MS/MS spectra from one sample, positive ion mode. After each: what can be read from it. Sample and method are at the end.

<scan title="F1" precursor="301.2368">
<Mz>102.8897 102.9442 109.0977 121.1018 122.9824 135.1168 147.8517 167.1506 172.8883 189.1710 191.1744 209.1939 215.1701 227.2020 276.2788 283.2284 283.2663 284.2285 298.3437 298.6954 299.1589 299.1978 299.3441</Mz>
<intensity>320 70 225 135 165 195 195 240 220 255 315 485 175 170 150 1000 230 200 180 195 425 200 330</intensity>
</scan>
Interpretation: Tentatively the lipid MG 14:1 (C17H32O4, [M+H]+). Some main peaks are unassigned, so the spectrum may be mixed. Elutes at 372 s.

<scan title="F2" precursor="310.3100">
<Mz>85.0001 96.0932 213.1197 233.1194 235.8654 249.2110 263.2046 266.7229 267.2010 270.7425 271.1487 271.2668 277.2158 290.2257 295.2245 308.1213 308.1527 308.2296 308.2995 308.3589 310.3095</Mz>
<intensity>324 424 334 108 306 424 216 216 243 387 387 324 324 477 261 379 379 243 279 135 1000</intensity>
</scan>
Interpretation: Ion formula probably C20H40NO+. Another ion of the same compound would help confirm this. Some main peaks are unassigned, so the spectrum may be mixed. Elutes at 368 s.

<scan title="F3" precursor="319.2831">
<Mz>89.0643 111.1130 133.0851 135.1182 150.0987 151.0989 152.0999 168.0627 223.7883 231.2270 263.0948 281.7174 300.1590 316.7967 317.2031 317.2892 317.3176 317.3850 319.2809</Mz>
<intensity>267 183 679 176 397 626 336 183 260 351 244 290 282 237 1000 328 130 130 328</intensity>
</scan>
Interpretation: Ion formula probably C18H39O4+. This scan alone may not settle the call. Some main peaks are unassigned, so the spectrum may be mixed. Elutes at 376 s.

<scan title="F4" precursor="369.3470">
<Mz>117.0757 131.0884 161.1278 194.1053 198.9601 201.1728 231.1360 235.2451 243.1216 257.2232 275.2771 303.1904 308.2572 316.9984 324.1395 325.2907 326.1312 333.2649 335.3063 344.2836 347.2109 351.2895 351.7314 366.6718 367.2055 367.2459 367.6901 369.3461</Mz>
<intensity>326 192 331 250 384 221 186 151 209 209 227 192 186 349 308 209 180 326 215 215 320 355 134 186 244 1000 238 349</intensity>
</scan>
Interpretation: Ion formula probably C22H45N2O2+. Another ion of the same compound would help confirm this. Some main peaks are unassigned, so the spectrum may be mixed. Elutes at 364 s.

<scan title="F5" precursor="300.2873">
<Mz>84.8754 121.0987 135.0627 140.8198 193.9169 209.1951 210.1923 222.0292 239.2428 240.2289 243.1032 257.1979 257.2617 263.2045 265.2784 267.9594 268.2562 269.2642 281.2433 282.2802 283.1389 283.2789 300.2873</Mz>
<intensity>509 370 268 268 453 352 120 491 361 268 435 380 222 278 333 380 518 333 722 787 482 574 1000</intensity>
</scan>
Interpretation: Ion formula probably C18H38NO2+. This scan alone may not settle the call. Some main peaks are unassigned, so the spectrum may be mixed. Elutes at 325 s.

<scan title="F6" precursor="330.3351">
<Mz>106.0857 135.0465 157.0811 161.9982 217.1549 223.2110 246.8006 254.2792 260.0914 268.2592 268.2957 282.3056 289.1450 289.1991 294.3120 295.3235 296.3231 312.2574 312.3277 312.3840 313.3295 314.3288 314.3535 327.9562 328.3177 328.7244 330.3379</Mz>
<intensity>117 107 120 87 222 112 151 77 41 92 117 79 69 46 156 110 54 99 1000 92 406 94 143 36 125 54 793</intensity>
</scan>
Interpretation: Ion formula probably C20H44NO2+. Elutes at 378 s.

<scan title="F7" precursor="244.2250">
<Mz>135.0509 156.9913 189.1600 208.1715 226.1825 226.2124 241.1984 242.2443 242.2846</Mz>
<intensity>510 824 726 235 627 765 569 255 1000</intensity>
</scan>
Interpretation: Ion formula probably C14H30NO2+. This scan alone may not settle the call. Elutes at 331 s.

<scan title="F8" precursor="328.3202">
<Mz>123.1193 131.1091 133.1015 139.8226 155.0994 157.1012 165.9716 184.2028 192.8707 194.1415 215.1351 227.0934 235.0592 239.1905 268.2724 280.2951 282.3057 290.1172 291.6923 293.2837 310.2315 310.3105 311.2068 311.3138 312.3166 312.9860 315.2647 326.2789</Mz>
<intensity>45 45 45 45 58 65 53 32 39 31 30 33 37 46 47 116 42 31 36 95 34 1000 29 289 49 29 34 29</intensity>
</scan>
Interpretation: Ion C20H42NO2+, likely [M+H]+ of C20H41NO2; structure open. Confidence 0.72. Elutes at 368 s.
Chance of each structure for C20H41NO2 [M+H]+: N,N-Dimethylsphingosine, CCCCCCCCCCCCCC=CC(O)C(CO)N(C)C (0.15); other (0.85)
Assigned peaks: 133.1015 C10H13+ (loss of C10H29NO2); 293.2837 C20H37O+ (loss of H2O + NH3); 310.3105 C20H40NO+ (loss of H2O)

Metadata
Organism or sample type: Homo sapiens
MS platform: maXis
Preparation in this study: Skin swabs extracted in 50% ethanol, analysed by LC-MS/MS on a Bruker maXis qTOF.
This injection: time: day 6; material: facial skin swab
Dataset: 3D molecular analysis of skin surface Time Course -man-Face. MS/MS Data
